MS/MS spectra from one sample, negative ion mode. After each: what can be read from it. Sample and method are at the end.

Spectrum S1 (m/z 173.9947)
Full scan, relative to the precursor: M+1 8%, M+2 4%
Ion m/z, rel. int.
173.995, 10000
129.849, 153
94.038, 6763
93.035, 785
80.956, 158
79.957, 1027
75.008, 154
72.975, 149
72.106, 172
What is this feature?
The ion is C6H5O4S-. What was isolated is the M+1 isotope of that ion. Observed at 136 s.

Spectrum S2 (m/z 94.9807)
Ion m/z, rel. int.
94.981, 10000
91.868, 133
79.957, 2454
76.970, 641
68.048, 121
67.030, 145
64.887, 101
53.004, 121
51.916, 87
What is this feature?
Tentatively Methanesulfonic acid, CS(=O)(=O)O (CH4O3S, [M-H]-). (p = 0.67). Observed at 87 s.
Peak assignments: 76.970 CHO2S- loss of H2O; 94.981 precursor
Ranked candidates for CH4O3S [M-H]-: Methanesulfonic acid, CS(=O)(=O)O (0.67); O=[SH](O)=CO (0.03); something else (0.30)

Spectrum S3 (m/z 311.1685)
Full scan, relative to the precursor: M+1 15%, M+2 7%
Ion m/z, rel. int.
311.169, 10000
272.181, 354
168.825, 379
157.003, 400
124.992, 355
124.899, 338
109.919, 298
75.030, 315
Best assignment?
Tentative composition C17H27O3S-. This scan alone may not settle the call. Observed at 61 s.

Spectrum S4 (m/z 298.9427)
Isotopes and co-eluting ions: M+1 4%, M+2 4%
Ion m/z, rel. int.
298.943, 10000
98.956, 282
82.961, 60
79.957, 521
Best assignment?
Likely inorganic or metal-containing ion. (p = 0.80). Observed at 132 s.

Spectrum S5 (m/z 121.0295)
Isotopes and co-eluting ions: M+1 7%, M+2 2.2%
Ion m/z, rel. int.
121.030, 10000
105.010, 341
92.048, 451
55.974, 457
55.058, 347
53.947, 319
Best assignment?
Tentative composition C7H5O2-. Observed at 110 s.

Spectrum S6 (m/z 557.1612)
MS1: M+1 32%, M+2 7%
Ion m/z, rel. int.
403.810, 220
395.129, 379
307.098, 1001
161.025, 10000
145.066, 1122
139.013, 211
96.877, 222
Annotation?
Ranked ion formulas (unconfirmed): C35H25O7- 0.89. Top candidate: [M-H]- of C35H26O7. If C35H25O7-: main product ions: 307.098 C19H15O4-, 161.025 C9H5O3-, 145.066 C10H9O-. Observed at 131 s.

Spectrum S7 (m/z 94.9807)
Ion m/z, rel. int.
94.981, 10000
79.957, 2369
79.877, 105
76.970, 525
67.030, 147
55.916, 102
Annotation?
Tentatively Methanesulfonic acid, CS(=O)(=O)O (CH4O3S, [M-H]-). (p = 0.67). Observed at 42 s.
Peak assignments: 76.970 CHO2S- loss of H2O; 94.981 precursor
Ranked candidates for CH4O3S [M-H]-: Methanesulfonic acid, CS(=O)(=O)O (0.67); O=[SH](O)=CO (0.03); something else (0.30)

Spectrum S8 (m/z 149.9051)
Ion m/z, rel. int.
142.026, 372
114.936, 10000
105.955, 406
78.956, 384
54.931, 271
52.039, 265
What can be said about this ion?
Likely inorganic or metal-containing ion. (p = 0.65). Observed at 111 s.

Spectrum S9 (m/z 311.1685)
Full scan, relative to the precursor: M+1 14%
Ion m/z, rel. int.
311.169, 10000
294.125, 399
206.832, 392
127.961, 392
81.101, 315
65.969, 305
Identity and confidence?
Tentative composition C17H27O3S-. This scan alone may not settle the call. Observed at 108 s.

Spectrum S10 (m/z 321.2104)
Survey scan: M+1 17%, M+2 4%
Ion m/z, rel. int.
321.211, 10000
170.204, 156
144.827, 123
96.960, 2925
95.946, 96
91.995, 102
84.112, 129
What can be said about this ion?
Ion C16H33O4S-, likely [M-H]- of C16H34O4S; structure open. Likely class: Organic sulfuric acids and derivatives. (p = 0.71). Observed at 138 s.
Peak assignments: 96.960 HO4S-; 321.211 precursor
Ranked candidates for C16H34O4S [M-H]-: Hexadecyl sulfate, CCCCCCCCCCCCCCCCOS(=O)(=O)O (0.17); 2-hexyldecyl hydrogen sulfate, CCCCCCCCC(CCCCCC)COS(=O)(=O)O (0.07); hexadecan-2-yl hydrogen sulfate, CCCCCCCCCCCCCCC(C)OS(=O)(=O)O (0.05); 7-methylpentadecyl hydrogen sulfate, CCCCCCCCC(C)CCCCCCOS(=O)(=O)O (0.05); 8-methylpentadecyl hydrogen sulfate, CCCCCCCC(C)CCCCCCCOS(=O)(=O)O (0.05); something else (0.61)

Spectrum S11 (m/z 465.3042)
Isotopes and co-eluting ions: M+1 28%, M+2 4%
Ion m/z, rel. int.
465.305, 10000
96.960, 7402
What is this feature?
Likely cholesterol sulfate, CC(C)CCCC(C)C1CCC2C3CC=C4CC(OS(=O)(=O)O)CCC4(C)C3CCC12C or a close isomer (C27H46O4S, [M-H]-). Likely class: Steroids and steroid derivatives. This scan alone may not settle the call. (p = 0.76). Observed at 140 s.
Peak assignments: 96.960 HO4S-; 465.305 precursor
Ranked candidates for C27H46O4S [M-H]-: cholesterol sulfate, CC(C)CCCC(C)C1CCC2C3CC=C4CC(OS(=O)(=O)O)CCC4(C)C3CCC12C (0.37); CC(CCC(C)(C)C)C1CCC2C3CC=C4CC(OS(=O)(=O)O)CCC4(C)C3CCC12C (0.10); CC(C)CCCC(C)C1CC2C3CC=C4CC(OS(=O)(=O)O)CCC4(C)C3CCC2(C)C1 (0.07); 5a-cholest-7-en-3b-ol sulfate, CC(C)CCCC(C)C1CCC2C3=CCC4CC(OS(=O)(=O)O)CCC4(C)C3CCC21C (0.04); CCCCCCCCC1CCC2C3CC=C4CC(OS(=O)(=O)O)CCC4(C)C3CCC12C (0.04); something else (0.38)

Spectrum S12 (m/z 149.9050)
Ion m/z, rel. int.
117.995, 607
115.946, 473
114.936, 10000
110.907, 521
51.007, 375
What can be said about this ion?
Likely inorganic or metal-containing ion. (p = 0.65). Observed at 63 s.

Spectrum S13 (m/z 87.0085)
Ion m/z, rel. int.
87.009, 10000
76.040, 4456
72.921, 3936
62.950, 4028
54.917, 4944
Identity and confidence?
Likely inorganic or metal-containing ion. (p = 0.65). Observed at 111 s.

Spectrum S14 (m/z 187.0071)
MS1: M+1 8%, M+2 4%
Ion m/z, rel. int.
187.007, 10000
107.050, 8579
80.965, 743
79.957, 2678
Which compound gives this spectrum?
Likely p-Cresol sulfate, Cc1ccc(OS(=O)(=O)O)cc1 (C7H8O4S, [M-H]-). Likely class: Organic sulfuric acids and derivatives. (p = 0.74). Observed at 140 s.
Peak assignments: 80.965 HO3S-; 107.050 C7H7O- (piece *Oc1ccc(C)cc1); 187.007 precursor
Ranked candidates for C7H8O4S [M-H]-: p-Cresol sulfate, Cc1ccc(OS(=O)(=O)O)cc1 (0.74); o-cresol sulfate, Cc1ccccc1OS(=O)(=O)O (0.05); something else (0.21)

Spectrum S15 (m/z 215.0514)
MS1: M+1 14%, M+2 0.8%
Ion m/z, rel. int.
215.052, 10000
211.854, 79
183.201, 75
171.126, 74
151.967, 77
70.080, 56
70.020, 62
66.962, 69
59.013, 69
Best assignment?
Likely inorganic or metal-containing ion. This scan alone may not settle the call. (p = 0.78). Observed at 9 s.

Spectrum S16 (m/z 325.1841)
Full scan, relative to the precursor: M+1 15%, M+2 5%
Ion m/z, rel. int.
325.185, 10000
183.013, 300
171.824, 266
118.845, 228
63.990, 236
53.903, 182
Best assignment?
Tentative composition C18H29O3S-. Observed at 88 s.

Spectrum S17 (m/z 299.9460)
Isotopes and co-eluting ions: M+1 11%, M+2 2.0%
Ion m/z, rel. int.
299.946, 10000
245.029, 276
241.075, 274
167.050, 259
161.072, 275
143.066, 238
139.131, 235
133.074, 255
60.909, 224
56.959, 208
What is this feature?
Likely inorganic or metal-containing ion. This scan alone may not settle the call. (p = 0.78). Observed at 135 s.

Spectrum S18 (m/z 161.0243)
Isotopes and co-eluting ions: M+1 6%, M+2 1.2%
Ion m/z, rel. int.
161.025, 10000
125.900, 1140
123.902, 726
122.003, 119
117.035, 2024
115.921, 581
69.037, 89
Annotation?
Ion C9H5O3-, likely [M-H]- of C9H6O3; structure open. Observed at 128 s.

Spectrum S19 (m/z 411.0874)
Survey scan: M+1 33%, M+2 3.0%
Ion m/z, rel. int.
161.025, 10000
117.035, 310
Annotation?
Tentatively O=c1oc2ccccc2c(O)c1C(c1ccccc1)c1c(O)c2ccccc2oc1=O (C25H16O6, [M-H]-). Likely class: Coumarins and derivatives. (p = 0.62). Observed at 126 s.
Peak assignments: 161.025 C9H5O3-
Ranked candidates for C25H16O6 [M-H]-: O=c1oc2ccccc2c(O)c1C(c1ccccc1)c1c(O)c2ccccc2oc1=O (0.62); something else (0.38)

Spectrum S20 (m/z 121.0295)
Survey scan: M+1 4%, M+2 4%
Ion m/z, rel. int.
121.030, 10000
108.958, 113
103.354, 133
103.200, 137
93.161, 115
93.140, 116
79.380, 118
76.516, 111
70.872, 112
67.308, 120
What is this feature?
Tentative composition C7H5O2-. This scan alone may not settle the call. Observed at 27 s.

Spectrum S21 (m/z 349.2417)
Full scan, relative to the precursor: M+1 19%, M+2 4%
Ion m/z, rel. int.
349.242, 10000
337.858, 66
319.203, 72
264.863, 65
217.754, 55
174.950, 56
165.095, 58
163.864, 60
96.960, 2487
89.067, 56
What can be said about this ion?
[M-H]- of C18H38O4S; a weak lead is Sulfuric acid, monooctadecyl ester, CCCCCCCCCCCCCCCCCCOS(=O)(=O)O or something close to it. Likely class: Organic sulfuric acids and derivatives. (p = 0.66). Observed at 136 s.
Peak assignments: 96.960 HO4S-; 349.242 precursor
Ranked candidates for C18H38O4S [M-H]-: Sulfuric acid, monooctadecyl ester, CCCCCCCCCCCCCCCCCCOS(=O)(=O)O (0.49); 16-methylheptadecyl hydrogen sulfate, CC(C)CCCCCCCCCCCCCCCOS(=O)(=O)O (0.04); octadecan-6-yl hydrogen sulfate, CCCCCCCCCCCCC(CCCCC)OS(=O)(=O)O (0.03); octadecan-9-yl hydrogen sulfate, CCCCCCCCCC(CCCCCCCC)OS(=O)(=O)O (0.03); something else (0.41)

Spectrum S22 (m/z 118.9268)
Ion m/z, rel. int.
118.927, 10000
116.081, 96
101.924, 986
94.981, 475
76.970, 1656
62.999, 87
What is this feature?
Likely inorganic or metal-containing ion. (p = 0.80) The spectrum may be mixed. Observed at 15 s.

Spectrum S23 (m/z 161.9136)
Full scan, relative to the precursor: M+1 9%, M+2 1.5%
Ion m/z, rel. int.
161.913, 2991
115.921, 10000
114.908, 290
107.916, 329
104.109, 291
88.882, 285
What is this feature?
Likely inorganic or metal-containing ion. (p = 0.65). Observed at 118 s.

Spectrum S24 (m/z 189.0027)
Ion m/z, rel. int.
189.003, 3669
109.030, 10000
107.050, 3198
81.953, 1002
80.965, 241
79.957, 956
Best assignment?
Ion C7H6FO3S-, likely [M-H]- of C7H7FO3S; structure open. (p = 0.81) The spectrum may be mixed. Observed at 135 s.
Peak assignments: 109.030 C6H5O2- loss of CHFOS; 189.003 precursor
Ranked candidates for C7H7FO3S [M-H]-: 1-fluorosulfonyloxy-2-methylbenzene, Cc1ccccc1OS(=O)(=O)F (0.09); 1-fluorosulfonyloxy-4-methylbenzene, Cc1ccc(OS(=O)(=O)F)cc1 (0.05); 1-fluorosulfonyloxy-3-methylbenzene, Cc1cccc(OS(=O)(=O)F)c1 (0.04); something else (0.82)

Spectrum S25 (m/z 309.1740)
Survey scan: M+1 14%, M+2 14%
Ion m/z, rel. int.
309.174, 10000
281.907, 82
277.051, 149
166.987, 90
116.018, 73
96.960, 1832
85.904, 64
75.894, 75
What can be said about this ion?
Ion C14H29O5S-, likely [M-H]- of C14H30O5S; structure open. This scan alone may not settle the call. (p = 0.75). Observed at 139 s.
Peak assignments: 96.960 HO4S-; 309.174 precursor

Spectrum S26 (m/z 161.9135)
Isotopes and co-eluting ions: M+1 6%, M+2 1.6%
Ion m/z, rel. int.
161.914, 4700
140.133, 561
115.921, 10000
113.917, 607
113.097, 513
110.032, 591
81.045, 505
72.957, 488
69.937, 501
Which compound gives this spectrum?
Likely inorganic or metal-containing ion. (p = 0.65). Observed at 23 s.

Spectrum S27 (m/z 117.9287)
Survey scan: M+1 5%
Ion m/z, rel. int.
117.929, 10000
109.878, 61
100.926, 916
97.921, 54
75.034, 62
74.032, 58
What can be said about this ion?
Likely inorganic or metal-containing ion. (p = 0.65). Observed at 47 s.

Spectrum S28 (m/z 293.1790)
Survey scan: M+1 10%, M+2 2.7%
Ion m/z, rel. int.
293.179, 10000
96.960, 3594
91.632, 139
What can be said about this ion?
Ion C14H29O4S-, likely [M-H]- of C14H30O4S; structure open. Likely class: Organic sulfuric acids and derivatives. This scan alone may not settle the call. (p = 0.90). Observed at 136 s.
Peak assignments: 96.960 HO4S-; 293.179 precursor
Ranked candidates for C14H30O4S [M-H]-: sodium-tetradecyl-sulfate, CCCCC(CC)CCC(CC(C)C)OS(=O)(=O)O (0.16); Myristyl sulfate, CCCCCCCCCCCCCCOS(=O)(=O)O (0.04); something else (0.80)

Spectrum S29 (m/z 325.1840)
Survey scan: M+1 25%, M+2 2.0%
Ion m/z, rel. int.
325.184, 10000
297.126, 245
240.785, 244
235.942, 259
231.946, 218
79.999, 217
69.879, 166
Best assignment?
Tentative composition C18H29O3S-. This scan alone may not settle the call. Observed at 27 s.

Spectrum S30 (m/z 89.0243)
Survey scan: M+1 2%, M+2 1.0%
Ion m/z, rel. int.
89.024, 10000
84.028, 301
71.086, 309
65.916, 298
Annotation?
Tentative composition C3H5O3-. This scan alone may not settle the call. Observed at 10 s.

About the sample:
Organism or sample type: Mus musculus
MS platform: Thermo Exactive Plus Orbitrap
Treatment: medium control (no LPS, complete medium)
Method: HILIC, negative mode
Material: bone marrow-derived macrophages
Time: 9 h
Genotype: wild type
Run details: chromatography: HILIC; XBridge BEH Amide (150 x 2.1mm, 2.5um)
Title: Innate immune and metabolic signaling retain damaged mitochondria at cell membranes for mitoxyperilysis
